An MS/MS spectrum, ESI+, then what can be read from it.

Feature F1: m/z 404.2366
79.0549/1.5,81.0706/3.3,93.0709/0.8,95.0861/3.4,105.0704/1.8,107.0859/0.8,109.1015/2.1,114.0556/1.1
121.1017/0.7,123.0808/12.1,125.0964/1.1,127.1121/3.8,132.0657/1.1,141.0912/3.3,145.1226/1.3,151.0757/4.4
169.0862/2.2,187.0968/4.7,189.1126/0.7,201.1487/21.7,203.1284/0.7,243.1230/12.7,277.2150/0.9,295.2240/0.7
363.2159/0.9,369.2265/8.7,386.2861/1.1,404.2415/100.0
Small ions: 141.0912 C8H13O2+, 127.1121 C8H15O+, 123.0808 C8H11O+, 109.1015 C8H13+, 105.0704 C8H9+, 95.0861 C7H11+, 81.0706 C6H9+, 79.0549 C6H7+. Eluted at 515 s.

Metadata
Organism or sample type: Mus musculus
Instrument: Q Exactive
Preparation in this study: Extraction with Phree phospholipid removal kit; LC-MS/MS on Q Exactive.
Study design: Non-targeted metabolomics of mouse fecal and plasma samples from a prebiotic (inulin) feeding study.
Extract: Phree phospholipid removal kit
Treatment: inulin prebiotic
Dataset: Plasma and Fecal Samples
